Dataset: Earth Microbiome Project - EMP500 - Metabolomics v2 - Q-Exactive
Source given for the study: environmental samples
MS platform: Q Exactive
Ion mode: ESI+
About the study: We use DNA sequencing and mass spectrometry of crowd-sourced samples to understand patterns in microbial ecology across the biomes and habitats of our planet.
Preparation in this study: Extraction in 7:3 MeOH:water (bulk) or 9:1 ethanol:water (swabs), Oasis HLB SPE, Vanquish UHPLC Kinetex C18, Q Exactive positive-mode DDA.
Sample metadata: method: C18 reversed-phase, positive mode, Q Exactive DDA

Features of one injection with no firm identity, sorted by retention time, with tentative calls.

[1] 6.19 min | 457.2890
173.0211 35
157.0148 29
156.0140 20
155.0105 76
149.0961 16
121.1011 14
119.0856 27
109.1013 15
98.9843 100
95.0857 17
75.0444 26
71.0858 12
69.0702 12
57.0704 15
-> Ion formula probably C21H42N2NaO7+. This ion alone may not settle the call. Estimated probability 0.52.
Peaks: 57.0704 = C4H9+; 69.0702 = C5H9+; 71.0858 = C5H11+; 75.0444 = C3H7O2+; 95.0857 = C7H11+; 109.1013 = C8H13+; 119.0856 = C9H11+; 149.0961 = C10H13O+

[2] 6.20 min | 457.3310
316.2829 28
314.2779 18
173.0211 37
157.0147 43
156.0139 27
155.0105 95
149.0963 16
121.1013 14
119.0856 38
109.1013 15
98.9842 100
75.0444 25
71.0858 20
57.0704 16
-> Composition C29H45O4+; not identified further. A better scan would help confirm this. Much of the strong signal is not assigned to this ion.

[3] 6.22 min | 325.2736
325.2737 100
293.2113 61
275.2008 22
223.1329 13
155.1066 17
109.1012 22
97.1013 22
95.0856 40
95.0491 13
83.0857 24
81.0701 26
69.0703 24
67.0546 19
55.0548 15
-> Composition C20H37O3+; not identified further. Estimated probability 0.98.
Peaks: 55.0548 = C4H7+; 67.0546 = C5H7+; 69.0703 = C5H9+; 81.0701 = C6H9+; 83.0857 = C6H11+; 95.0491 = C6H7O+; 95.0856 = C7H11+; 97.1013 = C7H13+; 109.1012 = C8H13+; 155.1066 = C9H15O2+ loss of C11H22O; 325.2737 = precursor
